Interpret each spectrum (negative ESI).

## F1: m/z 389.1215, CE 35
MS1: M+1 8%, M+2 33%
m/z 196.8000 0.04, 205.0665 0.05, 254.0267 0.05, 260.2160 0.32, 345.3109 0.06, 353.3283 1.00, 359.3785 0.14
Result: The ion is C14H26ClO10-. This ion alone may not settle the call. Much of the strong signal is not assigned to this ion. tR 1660 s.

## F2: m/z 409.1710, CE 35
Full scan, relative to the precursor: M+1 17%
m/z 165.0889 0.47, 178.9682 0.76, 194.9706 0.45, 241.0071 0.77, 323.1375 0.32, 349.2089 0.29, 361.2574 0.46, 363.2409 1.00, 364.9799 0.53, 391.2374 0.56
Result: Tentative composition C17H29O11-. Much of the strong signal is not assigned to this ion. tR 1671 s.

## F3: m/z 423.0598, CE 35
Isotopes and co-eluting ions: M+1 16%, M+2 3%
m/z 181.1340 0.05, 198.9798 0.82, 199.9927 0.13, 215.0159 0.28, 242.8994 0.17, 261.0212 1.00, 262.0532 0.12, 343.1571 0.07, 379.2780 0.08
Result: The ion is C15H19O12S-. A better scan would help confirm this. tR 1674 s.

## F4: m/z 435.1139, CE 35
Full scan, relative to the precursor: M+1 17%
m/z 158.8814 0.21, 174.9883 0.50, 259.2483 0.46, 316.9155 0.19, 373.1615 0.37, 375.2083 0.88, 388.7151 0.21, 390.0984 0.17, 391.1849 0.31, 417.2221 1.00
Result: Tentative composition C17H23O13-. Much of the strong signal is not assigned to this ion. tR 1676 s.

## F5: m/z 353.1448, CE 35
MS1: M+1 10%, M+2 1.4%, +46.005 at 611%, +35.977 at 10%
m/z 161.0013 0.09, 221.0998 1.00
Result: Tentative composition C14H25O10-. A better scan would help confirm this. Much of the strong signal is not assigned to this ion. tR 1680 s.

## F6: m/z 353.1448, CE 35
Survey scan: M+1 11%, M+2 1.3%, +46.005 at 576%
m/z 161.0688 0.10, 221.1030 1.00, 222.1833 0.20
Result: Tentative composition C14H25O10-. A better scan would help confirm this. tR 1688 s.
Peak formulas, by exact mass: 221.1030: C9H17O6-

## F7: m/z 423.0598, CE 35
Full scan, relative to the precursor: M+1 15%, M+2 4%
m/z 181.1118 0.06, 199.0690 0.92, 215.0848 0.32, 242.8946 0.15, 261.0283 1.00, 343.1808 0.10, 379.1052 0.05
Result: The ion is C15H19O12S-. A better scan would help confirm this. tR 1690 s.

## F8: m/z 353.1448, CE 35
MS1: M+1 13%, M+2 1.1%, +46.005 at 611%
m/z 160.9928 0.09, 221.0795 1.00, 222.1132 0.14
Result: Tentative composition C14H25O10-. A better scan would help confirm this. Much of the strong signal is not assigned to this ion. tR 1690 s.

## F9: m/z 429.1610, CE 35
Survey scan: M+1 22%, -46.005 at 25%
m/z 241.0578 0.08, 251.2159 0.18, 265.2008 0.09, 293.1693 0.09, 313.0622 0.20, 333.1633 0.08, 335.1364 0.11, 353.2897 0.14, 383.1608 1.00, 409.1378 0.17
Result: Tentative composition C16H29O13-. tR 1691 s.

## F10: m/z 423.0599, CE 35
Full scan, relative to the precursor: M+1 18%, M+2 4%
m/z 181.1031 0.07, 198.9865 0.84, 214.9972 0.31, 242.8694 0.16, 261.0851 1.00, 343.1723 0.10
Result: The ion is C15H19O12S-. A better scan would help confirm this. tR 1692 s.

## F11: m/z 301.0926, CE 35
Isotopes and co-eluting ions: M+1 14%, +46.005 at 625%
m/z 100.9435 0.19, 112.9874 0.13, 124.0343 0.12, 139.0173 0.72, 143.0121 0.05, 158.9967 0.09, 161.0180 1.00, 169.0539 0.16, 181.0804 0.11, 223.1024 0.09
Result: Tentative composition C13H17O8-. This ion alone may not settle the call. Much of the strong signal is not assigned to this ion. tR 1695 s.

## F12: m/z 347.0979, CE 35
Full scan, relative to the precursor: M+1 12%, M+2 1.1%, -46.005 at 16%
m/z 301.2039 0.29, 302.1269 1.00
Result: Tentative composition C14H19O10-. A better scan would help confirm this. Much of the strong signal is not assigned to this ion. tR 1695 s.

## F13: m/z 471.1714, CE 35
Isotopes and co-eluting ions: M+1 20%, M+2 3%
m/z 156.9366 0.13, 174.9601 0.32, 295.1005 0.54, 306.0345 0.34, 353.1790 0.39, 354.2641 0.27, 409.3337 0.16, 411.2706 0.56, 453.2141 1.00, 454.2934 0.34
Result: Tentative composition C18H31O14-. A better scan would help confirm this. Much of the strong signal is not assigned to this ion. tR 1698 s.

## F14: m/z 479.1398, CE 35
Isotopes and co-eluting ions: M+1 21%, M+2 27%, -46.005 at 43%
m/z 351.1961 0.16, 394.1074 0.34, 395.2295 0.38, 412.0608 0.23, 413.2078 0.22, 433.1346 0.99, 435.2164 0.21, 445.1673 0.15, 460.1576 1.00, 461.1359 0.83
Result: Mass differences fit CH2O2 to 433.1346. tR 1699 s.

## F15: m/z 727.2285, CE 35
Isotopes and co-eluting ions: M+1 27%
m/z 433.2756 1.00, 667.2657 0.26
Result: Candidate ion formulas, none certain: C24H48N4O15PS2- (score 0.15, explains 76%). tR 1704 s.

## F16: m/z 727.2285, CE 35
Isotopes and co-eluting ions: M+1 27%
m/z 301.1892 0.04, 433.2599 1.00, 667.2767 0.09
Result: Candidate ion formulas, none certain: C23H44N4O20P- (score 0.23, explains 79%). tR 1706 s.

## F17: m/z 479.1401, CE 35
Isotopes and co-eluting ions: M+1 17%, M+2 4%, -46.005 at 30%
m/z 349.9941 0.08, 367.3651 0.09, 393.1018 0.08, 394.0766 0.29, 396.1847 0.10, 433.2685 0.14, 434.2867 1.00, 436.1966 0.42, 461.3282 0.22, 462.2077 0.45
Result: Tentative composition C19H27O14-. This ion alone may not settle the call. Much of the strong signal is not assigned to this ion. tR 1708 s.

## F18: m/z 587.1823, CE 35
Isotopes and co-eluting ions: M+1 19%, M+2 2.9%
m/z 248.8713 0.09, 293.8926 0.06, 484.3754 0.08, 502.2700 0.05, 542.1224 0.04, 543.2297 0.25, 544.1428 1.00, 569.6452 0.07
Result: Candidate ion formulas, none certain: C35H27N2O7- (score 0.16, explains 30%). tR 1710 s.

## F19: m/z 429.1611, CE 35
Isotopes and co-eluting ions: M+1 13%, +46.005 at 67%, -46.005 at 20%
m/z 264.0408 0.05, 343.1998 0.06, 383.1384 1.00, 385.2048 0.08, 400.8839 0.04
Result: Candidate ion formulas, none certain: C24H24F3N2S- (score 0.54, explains 63%). tR 1734 s.

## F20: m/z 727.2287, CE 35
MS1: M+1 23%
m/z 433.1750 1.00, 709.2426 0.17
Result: Candidate ion formulas, none certain: C23H44N4O20P- (score 0.64, explains 61%). tR 1739 s.

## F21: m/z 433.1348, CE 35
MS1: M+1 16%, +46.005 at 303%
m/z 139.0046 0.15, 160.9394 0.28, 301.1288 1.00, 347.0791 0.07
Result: Tentative composition C18H25O12-. tR 1745 s.
Peak formulas, by exact mass: 301.1288: C14H21O7-
Possible structures for C17H24O10 [M+HCOO]- (probability): Verbenalin, COC(=O)C1=COC(OC2OC(CO)C(O)C(O)C2O)C2C(C)CC(=O)C12 6%; Geniposide, COC(=O)C1=COC(OC2OC(CO)C(O)C(O)C2O)C2C(CO)=CCC12 6%; none of these 88%

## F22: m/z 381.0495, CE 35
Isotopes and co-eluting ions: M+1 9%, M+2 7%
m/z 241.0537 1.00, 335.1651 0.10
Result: Candidate ion formulas, none certain: C13H17O11S- (score 0.38, explains 51%); C16H14ClN2O7- (score 0.15, explains 57%). tR 1749 s.

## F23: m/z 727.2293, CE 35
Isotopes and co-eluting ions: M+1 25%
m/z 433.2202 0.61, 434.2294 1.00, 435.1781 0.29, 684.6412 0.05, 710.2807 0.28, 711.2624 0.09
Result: Candidate ion formulas, none certain: C23H44N4O20P- (score 0.19, explains 59%). tR 1749 s.

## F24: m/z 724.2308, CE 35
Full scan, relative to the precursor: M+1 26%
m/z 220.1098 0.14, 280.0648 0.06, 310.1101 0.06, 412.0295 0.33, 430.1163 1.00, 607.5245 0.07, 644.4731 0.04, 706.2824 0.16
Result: No confident match or formula. tR 1752 s.

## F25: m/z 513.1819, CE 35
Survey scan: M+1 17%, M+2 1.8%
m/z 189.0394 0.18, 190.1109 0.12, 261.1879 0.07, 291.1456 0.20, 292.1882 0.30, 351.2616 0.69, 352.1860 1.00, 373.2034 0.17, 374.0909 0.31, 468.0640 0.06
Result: The ion is C20H33O15-. A better scan would help confirm this. tR 1756 s.

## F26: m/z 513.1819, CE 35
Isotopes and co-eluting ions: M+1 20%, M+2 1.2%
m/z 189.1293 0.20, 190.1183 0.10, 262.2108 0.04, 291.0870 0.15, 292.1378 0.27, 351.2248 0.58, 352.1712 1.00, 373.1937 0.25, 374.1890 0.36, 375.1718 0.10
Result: The ion is C20H33O15-. A better scan would help confirm this. tR 1759 s.

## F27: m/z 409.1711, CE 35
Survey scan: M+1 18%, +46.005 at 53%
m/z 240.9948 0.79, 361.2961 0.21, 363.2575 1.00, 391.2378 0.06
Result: The ion is C17H29O11-. A better scan would help confirm this. Much of the strong signal is not assigned to this ion. tR 1762 s.

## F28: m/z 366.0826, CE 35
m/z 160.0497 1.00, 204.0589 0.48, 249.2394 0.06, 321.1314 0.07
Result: No annotation. The spectrum may be mixed. tR 1763 s.

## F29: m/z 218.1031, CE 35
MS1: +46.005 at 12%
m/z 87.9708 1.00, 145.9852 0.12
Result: Tentative composition C9H16NO5-. Much of the strong signal is not assigned to this ion. tR 1766 s.

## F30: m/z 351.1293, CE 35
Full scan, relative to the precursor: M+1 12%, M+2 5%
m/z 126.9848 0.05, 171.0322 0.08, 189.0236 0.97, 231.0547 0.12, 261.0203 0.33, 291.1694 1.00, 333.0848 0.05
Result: The ion is C14H23O10-. A better scan would help confirm this. Much of the strong signal is not assigned to this ion. tR 1770 s.

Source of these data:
Listed for the study as a whole: Petroselinum crispum, blank sample
MS platform: LTQ-FT (Thermo Fisher Scientific)
This injection: organism: Petroselinum crispum; treatment: cultivation shelf grown; tissue: root; cultivar: Paramount
Study: LC-MS analysis of parsley
